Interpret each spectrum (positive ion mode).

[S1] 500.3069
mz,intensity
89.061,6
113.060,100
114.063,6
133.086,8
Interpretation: Ion C22H46NO11+, likely [M+NH4]+ of C22H42O11; structure open. (p = 0.72). Observed at 4.1 min.
Chance of each structure for C22H42O11 [M+NH4]+: C=C(C)C(=O)OCCOCCOCCOCCOCCOCCOCCOCCOCCO, p=48%; something else, p=52%

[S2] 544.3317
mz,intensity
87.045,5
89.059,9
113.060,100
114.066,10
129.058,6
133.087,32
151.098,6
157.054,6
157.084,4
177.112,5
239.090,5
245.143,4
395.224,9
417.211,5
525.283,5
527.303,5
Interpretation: Tentatively C=C(C)C(=O)OCCOCCOCCOCCOCCOCCOCCOCCOCCOCCO (C24H46O12, [M+NH4]+). (p = 0.50). Observed at 4.1 min.
Chance of each structure for C24H46O12 [M+NH4]+: C=C(C)C(=O)OCCOCCOCCOCCOCCOCCOCCOCCOCCOCCO, p=50%; C#COCCOCCOCCOCCOCCOCCOCCOCCOCCOCCOCCO, p=7%; something else, p=43%

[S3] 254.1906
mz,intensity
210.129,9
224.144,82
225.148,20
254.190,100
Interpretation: Formula candidates: C18H24N+ (score 0.87, explains 41%). Top candidate: [M+H]+ of C18H23N. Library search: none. Observed at 4.3 min.

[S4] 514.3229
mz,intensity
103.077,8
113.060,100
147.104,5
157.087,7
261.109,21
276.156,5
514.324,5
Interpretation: Small ions: 157.087 C8H13O3+, 103.077 C5H11O2+. No confident formula. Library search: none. Observed at 4.5 min.

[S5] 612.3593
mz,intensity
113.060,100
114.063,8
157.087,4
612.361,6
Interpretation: Ion formula probably C28H54NO13+. (p = 0.67). Observed at 5.3 min.
Chance of each structure for C28H50O13 [M+NH4]+: C=C(C)C(=O)OCCOCCOCCOCCOCCOCCOCCOCCOCCOCCOC(=O)C(=C)C, p=12%; something else, p=88%

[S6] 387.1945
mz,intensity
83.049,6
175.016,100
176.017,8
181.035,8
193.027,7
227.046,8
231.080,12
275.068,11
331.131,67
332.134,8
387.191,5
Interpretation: Neutral losses: C4H8 to 331.131. Ion formula probably C19H32O6P+. (p = 0.66). Observed at 5.7 min.
Chance of each structure for C19H31O6P [M+H]+: CC(C)(C)c1ccc(OP2(=O)OCC(CO)(CO)CO2)c(C(C)(C)C)c1 (in silico), p=18%; something else, p=82%

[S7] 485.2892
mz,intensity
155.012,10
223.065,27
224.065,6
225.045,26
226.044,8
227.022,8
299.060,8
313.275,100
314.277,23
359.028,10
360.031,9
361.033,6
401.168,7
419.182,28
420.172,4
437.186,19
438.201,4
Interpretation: Ion formula probably C22H46O9P+. This scan alone may not settle the call. Observed at 6.8 min.

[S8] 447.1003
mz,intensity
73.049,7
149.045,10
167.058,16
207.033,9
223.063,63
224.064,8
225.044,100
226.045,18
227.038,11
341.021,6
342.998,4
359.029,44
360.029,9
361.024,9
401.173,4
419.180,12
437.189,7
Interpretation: Reads as siloxane background ion. (p = 0.95). Observed at 6.8 min.

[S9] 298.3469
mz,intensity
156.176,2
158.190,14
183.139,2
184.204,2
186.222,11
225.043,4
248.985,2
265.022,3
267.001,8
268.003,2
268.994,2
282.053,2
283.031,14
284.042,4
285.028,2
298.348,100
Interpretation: The ion is C20H44N+. Observed at 7.1 min.

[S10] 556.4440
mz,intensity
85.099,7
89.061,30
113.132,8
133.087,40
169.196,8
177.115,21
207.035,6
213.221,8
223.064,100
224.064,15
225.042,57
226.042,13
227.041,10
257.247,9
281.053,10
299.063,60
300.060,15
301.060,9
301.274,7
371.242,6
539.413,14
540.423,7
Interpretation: Small ions: 169.196 C12H25+, 113.132 C8H17+. No confident formula. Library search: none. Observed at 7.3 min.

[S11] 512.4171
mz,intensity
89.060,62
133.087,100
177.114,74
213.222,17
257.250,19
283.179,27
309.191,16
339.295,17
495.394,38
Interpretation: Neutral losses: NH3 to 495.394. Tentatively Dodecylheptaglycol, CCCCCCCCCCCCOCCOCCOCCOCCOCCOCCOCCO or a related isomer (C26H54O8, [M+NH4]+). Class: Organooxygen compounds. (p = 0.54). Observed at 7.3 min.
Chance of each structure for C26H54O8 [M+NH4]+: Dodecylheptaglycol, CCCCCCCCCCCCOCCOCCOCCOCCOCCOCCOCCO, p=54%; something else, p=46%

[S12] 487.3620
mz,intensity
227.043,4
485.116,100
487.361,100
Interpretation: Ion formula probably C25H52NaO7+. Another ion of the same compound would help confirm this. Observed at 7.8 min.

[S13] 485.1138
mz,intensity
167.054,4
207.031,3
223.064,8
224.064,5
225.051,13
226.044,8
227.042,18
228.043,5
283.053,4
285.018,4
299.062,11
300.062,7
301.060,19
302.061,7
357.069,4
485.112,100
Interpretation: Ion formula probably C23H21F3N2NaO3S+. Another ion of the same compound would help confirm this. (p = 0.89). Observed at 7.8 min.

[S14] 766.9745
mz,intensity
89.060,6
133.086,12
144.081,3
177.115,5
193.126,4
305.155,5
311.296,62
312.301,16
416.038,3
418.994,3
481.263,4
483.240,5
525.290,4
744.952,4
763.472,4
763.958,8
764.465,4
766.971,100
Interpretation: Small ions: 144.081 C10H10N+, 89.060 C4H9O2+. No confident formula. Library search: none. Observed at 8.0 min.

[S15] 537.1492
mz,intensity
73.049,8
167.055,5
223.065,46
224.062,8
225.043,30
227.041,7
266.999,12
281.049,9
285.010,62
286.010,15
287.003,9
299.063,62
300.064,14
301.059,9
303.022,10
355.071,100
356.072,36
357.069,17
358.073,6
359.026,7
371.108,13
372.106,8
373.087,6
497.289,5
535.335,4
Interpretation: Reads as siloxane background ion. (p = 0.95). Observed at 8.5 min.

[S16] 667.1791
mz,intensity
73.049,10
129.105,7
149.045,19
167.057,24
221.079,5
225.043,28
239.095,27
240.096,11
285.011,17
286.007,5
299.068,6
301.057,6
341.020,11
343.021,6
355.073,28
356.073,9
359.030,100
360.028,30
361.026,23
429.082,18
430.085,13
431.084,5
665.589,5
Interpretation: Reads as siloxane background ion. (p = 0.95). Observed at 9.6 min.

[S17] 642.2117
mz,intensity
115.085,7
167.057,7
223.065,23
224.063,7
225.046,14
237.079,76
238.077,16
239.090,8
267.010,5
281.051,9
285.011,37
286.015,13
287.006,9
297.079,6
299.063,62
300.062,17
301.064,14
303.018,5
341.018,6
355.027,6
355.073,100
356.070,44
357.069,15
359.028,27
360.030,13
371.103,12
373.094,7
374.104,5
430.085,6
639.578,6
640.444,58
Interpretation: Reads as siloxane background ion. This scan alone may not settle the call. (p = 0.93). Observed at 9.8 min.

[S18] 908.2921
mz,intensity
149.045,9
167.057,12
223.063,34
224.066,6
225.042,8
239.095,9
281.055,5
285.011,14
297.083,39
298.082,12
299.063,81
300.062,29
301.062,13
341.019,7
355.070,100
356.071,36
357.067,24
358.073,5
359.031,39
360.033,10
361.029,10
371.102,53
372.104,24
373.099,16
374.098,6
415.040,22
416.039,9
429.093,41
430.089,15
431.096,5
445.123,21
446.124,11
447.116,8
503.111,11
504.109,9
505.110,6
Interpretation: Reads as siloxane background ion. (p = 0.95). Observed at 10.6 min.

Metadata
Species: Leptospira
Instrument: maXis
Study design: Three Leptospira strains were grown in two media, a minimal medium and a medium with vitamin B12, to compare their metabolite profiles. Blanks and standard mixes were run alongside the cultures.
Medium: medium with vitamin B12
Method: C18 LC-MS/MS positive mode, maXis
Strain: Manilae
Title: Leptospira-media-test
Tags: Leptospira media
Accession: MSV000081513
